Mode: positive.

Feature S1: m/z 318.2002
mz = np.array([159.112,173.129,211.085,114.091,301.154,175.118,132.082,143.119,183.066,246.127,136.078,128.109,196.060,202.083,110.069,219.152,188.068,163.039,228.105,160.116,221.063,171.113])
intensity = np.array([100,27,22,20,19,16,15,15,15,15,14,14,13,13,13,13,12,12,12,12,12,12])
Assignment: Best ion formula, uncertain: C14H28N3O5+. This scan alone may not settle the call. RT = 142 s.
Peak formulas, by exact mass: 202.083 C7H12N3O4+; 173.129 C8H17N2O2+; 171.113 C8H15N2O2+; 163.039 C9H7O3+; 159.112 C7H15N2O2+; 143.119 C7H15N2O+; 132.082 C9H10N+; 114.091 C6H12NO+
Possible structures for C14H27N3O5 [M+H]+ (probability): 0.11 Ser-Val-Leu, CC(C)CC(NC(=O)C(NC(=O)C(N)CO)C(C)C)C(=O)O; 0.09 Ser-Val-Ile, CCC(C)C(NC(=O)C(NC(=O)C(N)CO)C(C)C)C(=O)O; 0.03 CC(C)CC(NC(=O)C(NC(=O)C(O)CN)C(C)C)C(=O)O; 0.77 none of these

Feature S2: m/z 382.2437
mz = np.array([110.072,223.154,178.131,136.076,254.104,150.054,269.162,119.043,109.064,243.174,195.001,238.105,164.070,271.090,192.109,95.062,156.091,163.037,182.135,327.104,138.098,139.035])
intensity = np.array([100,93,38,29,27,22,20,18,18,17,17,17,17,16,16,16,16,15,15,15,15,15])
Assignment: Best ion formula, uncertain: C18H32N5O4+. This scan alone may not settle the call. RT = 144 s.
Peak formulas, by exact mass: 238.105 C12H16NO4+; 223.154 C11H19N4O+; 192.109 C5H14N5O3+; 164.070 C9H10NO2+; 150.054 C8H8NO2+; 136.076 C8H10NO+; 109.064 C7H9O+
Possible structures for C18H31N5O4 [M+H]+ (probability): 0.09 CC(C)CC(NC(=O)C(CC(C)C)NC(=O)C(N)Cc1cnc[nH]1)C(=O)O; 0.09 CCC(C)C(NC(=O)C(NC(=O)C(N)Cc1cnc[nH]1)C(C)CC)C(=O)O; 0.08 CC(C)CC(N)C(=O)NC(Cc1cnc[nH]1)C(=O)NC(CC(C)C)C(=O)O; 0.06 CCC(C)C(NC(=O)C(Cc1cnc[nH]1)NC(=O)C(N)CC(C)C)C(=O)O; 0.04 CCC(C)C(NC(=O)C(N)Cc1cnc[nH]1)C(=O)NC(CC(C)C)C(=O)O; 0.64 none of these

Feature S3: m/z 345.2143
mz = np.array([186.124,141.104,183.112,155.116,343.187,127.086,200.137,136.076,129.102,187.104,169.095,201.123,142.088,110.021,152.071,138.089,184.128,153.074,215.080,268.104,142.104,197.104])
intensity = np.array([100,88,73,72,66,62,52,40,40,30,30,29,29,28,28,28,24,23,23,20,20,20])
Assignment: C15H29N4O5+; most likely C15H28N4O5 as [M+H]+. No structure assigned. This scan alone may not settle the call. RT = 151 s.
Peak formulas, by exact mass: 201.123 C9H17N2O3+; 197.104 C8H13N4O2+; 186.124 C8H16N3O2+; 183.112 C9H15N2O2+; 169.095 C8H13N2O2+; 155.116 C8H15N2O+; 152.071 C8H10NO2+; 142.088 C7H12NO2+; 141.104 C7H13N2O+; 138.089 C3H12N3O3+; 136.076 C8H10NO+; 129.102 C6H13N2O+; 127.086 C6H11N2O+

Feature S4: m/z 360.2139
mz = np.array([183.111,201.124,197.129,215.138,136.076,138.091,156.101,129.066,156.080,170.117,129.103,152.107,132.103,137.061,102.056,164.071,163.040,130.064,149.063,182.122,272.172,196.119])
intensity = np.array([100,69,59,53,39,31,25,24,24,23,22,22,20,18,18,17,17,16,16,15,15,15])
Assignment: C16H30N3O6+; most likely C16H29N3O6 as [M+H]+. No structure assigned. This scan alone may not settle the call. RT = 153 s.
Peak formulas, by exact mass: 215.138 C10H19N2O3+; 201.124 C9H17N2O3+; 197.129 C10H17N2O2+; 196.119 C7H18NO5+; 183.111 C9H15N2O2+; 170.117 C9H16NO2+; 164.071 C9H10NO2+; 163.040 C9H7O3+; 156.101 C8H14NO2+; 156.080 C11H10N+; 152.107 C9H14NO+; 138.091 C8H12NO+; 137.061 C8H9O2+; 136.076 C8H10NO+; 132.103 C6H14NO2+; 130.064 C9H8N+; 129.103 C6H13N2O+; 129.066 C5H9N2O2+; 102.056 C4H8NO2+

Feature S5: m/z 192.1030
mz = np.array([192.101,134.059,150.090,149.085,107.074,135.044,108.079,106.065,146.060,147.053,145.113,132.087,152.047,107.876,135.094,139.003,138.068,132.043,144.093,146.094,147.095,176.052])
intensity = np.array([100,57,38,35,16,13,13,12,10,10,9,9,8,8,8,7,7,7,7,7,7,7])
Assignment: Best ion formula, uncertain: C11H14NO2+. RT = 155 s.
Peak formulas, by exact mass: 192.101 C11H14NO2+ precursor; 150.090 C9H12NO+; 146.060 C9H8NO+; 135.044 C8H7O2+; 134.059 C8H8NO+; 132.043 C8H6NO+; 108.079 C7H10N+; 106.065 C7H8N+

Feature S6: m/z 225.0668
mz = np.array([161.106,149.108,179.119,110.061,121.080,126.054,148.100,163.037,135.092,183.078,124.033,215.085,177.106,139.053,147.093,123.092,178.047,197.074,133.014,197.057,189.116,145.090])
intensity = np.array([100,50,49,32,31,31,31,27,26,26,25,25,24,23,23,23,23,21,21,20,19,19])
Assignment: Best ion formula, uncertain: C13H9N2O2+. Another ion of the same compound would help confirm this. Some main peaks are unassigned, so the spectrum may be mixed. RT = 158 s

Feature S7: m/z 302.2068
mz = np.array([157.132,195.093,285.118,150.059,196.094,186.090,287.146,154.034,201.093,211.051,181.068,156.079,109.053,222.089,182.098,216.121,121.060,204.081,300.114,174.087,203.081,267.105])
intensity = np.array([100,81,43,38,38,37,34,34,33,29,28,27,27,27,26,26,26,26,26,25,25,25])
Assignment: Best ion formula, uncertain: C14H28N3O4+. This scan alone may not settle the call. Some main peaks are unassigned, so the spectrum may be mixed. RT = 160 s

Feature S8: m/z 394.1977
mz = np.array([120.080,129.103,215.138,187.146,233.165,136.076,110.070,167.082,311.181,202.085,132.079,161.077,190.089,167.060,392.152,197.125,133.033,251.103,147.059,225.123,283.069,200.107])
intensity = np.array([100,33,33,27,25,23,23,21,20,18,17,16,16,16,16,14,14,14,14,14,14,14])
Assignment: C19H28N3O6+; most likely C19H27N3O6 as [M+H]+. No structure assigned. This scan alone may not settle the call. RT = 163 s.
Peak formulas, by exact mass: 251.103 C12H15N2O4+; 233.165 C14H21N2O+; 225.123 C11H17N2O3+; 215.138 C10H19N2O3+; 202.085 C12H12NO2+; 200.107 C13H14NO+; 167.082 C8H11N2O2+; 167.060 C11H7N2+; 136.076 C8H10NO+; 132.079 C9H10N+; 129.103 C6H13N2O+; 120.080 C8H10N+; 110.070 C5H8N3+

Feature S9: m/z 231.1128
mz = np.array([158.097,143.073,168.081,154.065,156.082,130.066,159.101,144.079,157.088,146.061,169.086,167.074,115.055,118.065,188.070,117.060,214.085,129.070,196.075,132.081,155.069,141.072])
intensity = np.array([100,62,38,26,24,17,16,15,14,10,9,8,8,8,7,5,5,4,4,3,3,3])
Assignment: [M+H]+ of C13H14N2O2, probably Tetrahydroharman-3-carboxylic acid, CC1NC(C(=O)O)Cc2c1[nH]c1ccccc21. Likely class: Harmala alkaloids. RT = 164 s.
Peak formulas, by exact mass: 214.085 C13H12NO2+; 188.070 C11H10NO2+; 168.081 C12H10N+; 158.097 C11H12N+; 156.082 C11H10N+; 154.065 C11H8N+; 146.061 C9H8NO+; 130.066 C9H8N+ indolylmethyl (quinolinium); 118.065 C8H8N+; 115.055 C9H7+
Possible structures for C13H14N2O2 [M+H]+ (probability): 0.73 Tetrahydroharman-3-carboxylic acid, CC1NC(C(=O)O)Cc2c1[nH]c1ccccc21; 0.04 CC1c2c([nH]c3ccccc23)CNC1C(=O)O; 0.23 none of these

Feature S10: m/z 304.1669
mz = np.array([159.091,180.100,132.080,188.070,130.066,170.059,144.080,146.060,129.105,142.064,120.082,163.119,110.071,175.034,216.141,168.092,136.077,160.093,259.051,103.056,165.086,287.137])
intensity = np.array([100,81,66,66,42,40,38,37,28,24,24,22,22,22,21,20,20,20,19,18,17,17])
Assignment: Tentatively Val-trp, CC(C)C(N)C(=O)NC(Cc1c[nH]c2ccccc12)C(=O)O or a related isomer (C16H21N3O3, [M+H]+). RT = 176 s.
Peak formulas, by exact mass: 287.137 C16H19N2O3+; 188.070 C11H10NO2+; 180.100 C10H14NO2+; 170.059 C11H8NO+; 159.091 C10H11N2+; 146.060 C9H8NO+; 144.080 C10H10N+; 142.064 C10H8N+; 136.077 C8H10NO+; 132.080 C9H10N+; 130.066 C9H8N+; 120.082 C8H10N+; 110.071 C5H8N3+; 103.056 C8H7+

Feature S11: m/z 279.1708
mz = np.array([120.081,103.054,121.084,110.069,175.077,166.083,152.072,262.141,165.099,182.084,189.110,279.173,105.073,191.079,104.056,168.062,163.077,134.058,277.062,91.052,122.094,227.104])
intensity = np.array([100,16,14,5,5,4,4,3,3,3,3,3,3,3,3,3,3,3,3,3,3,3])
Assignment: Tentatively 2-[[(2S)-2-amino-3-phenylpropanoyl]amino]hexanoic acid, CCCCC(NC(=O)C(N)Cc1ccccc1)C(=O)O or a related isomer (C15H22N2O3, [M+H]+). RT = 182 s.
Peak formulas, by exact mass: 279.173 C15H23N2O3+ precursor; 175.077 C11H11O2+; 120.081 C8H10N+; 103.054 C8H7+

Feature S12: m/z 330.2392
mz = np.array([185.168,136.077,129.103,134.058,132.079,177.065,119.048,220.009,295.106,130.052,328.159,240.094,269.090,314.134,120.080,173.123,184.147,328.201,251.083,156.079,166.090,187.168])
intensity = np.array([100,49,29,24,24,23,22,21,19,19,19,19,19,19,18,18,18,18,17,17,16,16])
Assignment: Best ion formula, uncertain: C16H32N3O4+. This scan alone may not settle the call. Some main peaks are unassigned, so the spectrum may be mixed. RT = 183 s

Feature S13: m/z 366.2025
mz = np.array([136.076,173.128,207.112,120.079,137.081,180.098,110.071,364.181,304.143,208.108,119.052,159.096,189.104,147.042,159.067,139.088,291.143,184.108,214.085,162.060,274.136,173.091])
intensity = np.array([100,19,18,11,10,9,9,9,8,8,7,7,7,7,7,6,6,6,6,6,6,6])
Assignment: C18H28N3O5+; most likely C18H27N3O5 as [M+H]+. No structure assigned. This scan alone may not settle the call. RT = 188 s.
Peak formulas, by exact mass: 208.108 C10H14N3O2+; 207.112 C11H15N2O2+; 184.108 C8H14N3O2+; 180.098 C5H14N3O4+; 173.128 C8H17N2O2+; 173.091 C7H13N2O3+; 139.088 C7H11N2O+; 136.076 C8H10NO+; 120.079 C8H10N+; 110.071 C5H8N3+

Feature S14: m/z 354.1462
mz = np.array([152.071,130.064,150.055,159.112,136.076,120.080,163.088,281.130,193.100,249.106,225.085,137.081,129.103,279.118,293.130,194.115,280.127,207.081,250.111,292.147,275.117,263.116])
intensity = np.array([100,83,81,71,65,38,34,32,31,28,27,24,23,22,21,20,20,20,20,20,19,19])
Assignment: C19H20N3O4+; most likely C19H19N3O4 as [M+H]+. No structure assigned. This scan alone may not settle the call. RT = 190 s.
Peak formulas, by exact mass: 293.130 C18H17N2O2+; 292.147 C18H18N3O+; 281.130 C17H17N2O2+; 275.117 C18H15N2O+; 263.116 C17H15N2O+; 225.085 C10H13N2O4+; 207.081 C15H11O+; 193.100 C15H13+; 163.088 C9H11N2O+; 152.071 C8H10NO2+; 150.055 C8H8NO2+; 136.076 C8H10NO+; 130.064 C9H8N+; 129.103 C6H13N2O+; 120.080 C8H10N+
Possible structures for C19H19N3O4 [M+H]+ (probability): 0.33 Cc1ncc(CO)c(C2NC(C(=O)O)Cc3c2[nH]c2ccccc32)c1O; 0.07 Cc1ncc(CO)c(C=NC(Cc2c[nH]c3ccccc23)C(=O)O)c1O; 0.60 none of these

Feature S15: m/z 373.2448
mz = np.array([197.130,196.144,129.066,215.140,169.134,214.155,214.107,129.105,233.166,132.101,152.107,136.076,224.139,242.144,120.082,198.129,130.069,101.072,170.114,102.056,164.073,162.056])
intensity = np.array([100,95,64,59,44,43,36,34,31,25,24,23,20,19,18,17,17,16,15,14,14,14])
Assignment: C17H33N4O5+; most likely C17H32N4O5 as [M+H]+. No structure assigned. RT = 192 s.
Peak formulas, by exact mass: 233.166 C14H21N2O+; 224.139 C11H18N3O2+; 215.140 C10H19N2O3+; 214.155 C10H20N3O2+; 214.107 C10H16NO4+; 198.129 C14H16N+; 196.144 C10H18N3O+; 169.134 C9H17N2O+; 162.056 C9H8NO2+; 152.107 C9H14NO+; 136.076 C8H10NO+; 132.101 C6H14NO2+; 129.066 C5H9N2O2+; 120.082 C8H10N+; 102.056 C4H8NO2+; 101.072 C4H9N2O+

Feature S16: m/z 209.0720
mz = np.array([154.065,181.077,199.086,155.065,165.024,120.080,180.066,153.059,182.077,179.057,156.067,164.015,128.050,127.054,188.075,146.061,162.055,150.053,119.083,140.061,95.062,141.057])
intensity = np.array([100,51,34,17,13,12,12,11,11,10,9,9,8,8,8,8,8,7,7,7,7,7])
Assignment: C13H9N2O+; most likely C13H8N2O as [M+H]+. No structure assigned. This scan alone may not settle the call. RT = 195 s.
Peak formulas, by exact mass: 181.077 C12H9N2+; 154.065 C11H8N+; 128.050 C9H6N+; 127.054 C10H7+

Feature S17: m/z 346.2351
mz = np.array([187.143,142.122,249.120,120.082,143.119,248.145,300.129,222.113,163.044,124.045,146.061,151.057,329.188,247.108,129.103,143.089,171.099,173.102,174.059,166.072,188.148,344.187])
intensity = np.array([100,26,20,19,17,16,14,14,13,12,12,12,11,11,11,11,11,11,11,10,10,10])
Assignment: Best ion formula, uncertain: C21H32NO3+. This scan alone may not settle the call. Some main peaks are unassigned, so the spectrum may be mixed. RT = 197 s

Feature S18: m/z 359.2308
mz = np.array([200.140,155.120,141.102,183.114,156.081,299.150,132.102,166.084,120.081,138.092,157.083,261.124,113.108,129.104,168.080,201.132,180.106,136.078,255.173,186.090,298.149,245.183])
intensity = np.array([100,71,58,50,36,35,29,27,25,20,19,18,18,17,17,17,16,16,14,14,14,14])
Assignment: Tentatively Asn-Ile-Leu, CCC(C)C(NC(=O)C(N)CC(N)=O)C(=O)NC(CC(C)C)C(=O)O or a related isomer (C16H30N4O5, [M+H]+). This scan alone may not settle the call. RT = 202 s.
Peak formulas, by exact mass: 255.173 C13H23N2O3+; 245.183 C12H25N2O3+; 201.132 C8H17N4O2+; 200.140 C9H18N3O2+; 186.090 C12H12NO+; 183.114 C9H15N2O2+; 168.080 C12H10N+; 156.081 C11H10N+; 155.120 C8H15N2O+; 141.102 C7H13N2O+; 138.092 C8H12NO+; 132.102 C6H14NO2+; 129.104 C6H13N2O+; 120.081 C8H10N+; 113.108 C6H13N2+

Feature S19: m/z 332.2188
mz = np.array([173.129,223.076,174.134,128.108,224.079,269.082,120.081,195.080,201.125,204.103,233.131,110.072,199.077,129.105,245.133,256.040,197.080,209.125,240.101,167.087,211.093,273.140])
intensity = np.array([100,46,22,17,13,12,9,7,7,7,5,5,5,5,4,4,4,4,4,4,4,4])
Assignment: Best ion formula, uncertain: C15H30N3O5+. This scan alone may not settle the call. RT = 203 s.
Peak formulas, by exact mass: 204.103 C12H14NO2+; 173.129 C8H17N2O2+; 128.108 C7H14NO+; 120.081 C8H10N+
Possible structures for C15H29N3O5 [M+H]+ (probability): 0.10 Ser-Ile-Ile, CCC(C)C(NC(=O)C(NC(=O)C(N)CO)C(C)CC)C(=O)O; 0.07 Ser-Leu-Leu, CC(C)CC(NC(=O)C(CC(C)C)NC(=O)C(N)CO)C(=O)O; 0.05 Ser-Ile-Leu, CCC(C)C(NC(=O)C(N)CO)C(=O)NC(CC(C)C)C(=O)O; 0.05 Thr-Val-Leu, CC(C)CC(NC(=O)C(NC(=O)C(N)C(C)O)C(C)C)C(=O)O; 0.05 Thr-Val-Ile, CCC(C)C(NC(=O)C(NC(=O)C(N)C(C)O)C(C)C)C(=O)O; 0.68 none of these

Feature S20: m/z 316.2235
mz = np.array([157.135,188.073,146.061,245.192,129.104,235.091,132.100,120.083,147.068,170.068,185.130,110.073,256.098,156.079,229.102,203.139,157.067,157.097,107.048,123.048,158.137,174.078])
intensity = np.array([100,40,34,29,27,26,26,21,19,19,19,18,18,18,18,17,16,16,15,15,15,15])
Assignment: Best ion formula, uncertain: C15H30N3O4+. This scan alone may not settle the call. RT = 210 s

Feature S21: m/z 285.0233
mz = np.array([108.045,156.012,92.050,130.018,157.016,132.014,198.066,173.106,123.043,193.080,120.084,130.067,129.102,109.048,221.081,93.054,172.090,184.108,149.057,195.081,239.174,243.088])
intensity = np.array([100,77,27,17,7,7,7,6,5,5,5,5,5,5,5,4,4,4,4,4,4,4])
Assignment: [M+H]+ of C10H9ClN4O2S, probably Sulfachloropyridazine, Nc1ccc(S(=O)(=O)Nc2ccc(Cl)nn2)cc1. Likely class: Benzene and substituted derivatives. RT = 214 s.
Peak formulas, by exact mass: 156.012 C6H6NO2S+ from *S(=O)(=O)c1ccc(N)cc1; 130.067 C9H8N+; 108.045 C6H6NO+; 92.050 C6H6N+ from *c1ccc(N)cc1
Possible structures for C10H9ClN4O2S [M+H]+ (probability): 0.79 Sulfachloropyridazine, Nc1ccc(S(=O)(=O)Nc2ccc(Cl)nn2)cc1; 0.06 Sulfaclozine, Nc1ccc(S(=O)(=O)Nc2cncc(Cl)n2)cc1; 0.15 none of these

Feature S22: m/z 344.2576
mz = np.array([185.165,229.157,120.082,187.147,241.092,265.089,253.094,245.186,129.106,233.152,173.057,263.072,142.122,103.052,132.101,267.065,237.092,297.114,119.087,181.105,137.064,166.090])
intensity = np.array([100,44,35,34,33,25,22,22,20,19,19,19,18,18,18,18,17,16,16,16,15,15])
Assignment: C17H34N3O4+; most likely C17H33N3O4 as [M+H]+. No structure assigned. This scan alone may not settle the call. RT = 215 s.
Peak formulas, by exact mass: 245.186 C12H25N2O3+; 229.157 C16H21O+; 187.147 C14H19+; 185.165 C10H21N2O+; 173.057 C6H9N2O4+; 142.122 C8H16NO+; 132.101 C6H14NO2+; 120.082 C8H10N+; 119.087 C9H11+; 103.052 C3H7N2O2+
Possible structures for C17H33N3O4 [M+H]+ (probability): 0.23 Val-Ile-Ile, CCC(C)C(NC(=O)C(NC(=O)C(N)C(C)C)C(C)CC)C(=O)O; 0.12 Val-Leu-Ile, CCC(C)C(NC(=O)C(CC(C)C)NC(=O)C(N)C(C)C)C(=O)O; 0.05 Val-Ile-Leu, CCC(C)C(NC(=O)C(N)C(C)C)C(=O)NC(CC(C)C)C(=O)O; 0.03 Val-Leu-Leu, CC(C)CC(NC(=O)C(CC(C)C)NC(=O)C(N)C(C)C)C(=O)O; 0.57 none of these

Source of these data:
Species: Homo sapiens
Acquired on: maXis
Study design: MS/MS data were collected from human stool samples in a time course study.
Material: stool
Method: maXis instrument, MS/MS
Title: Human Stool Study from Human Stool
Tags: Human, Time Course, Stool
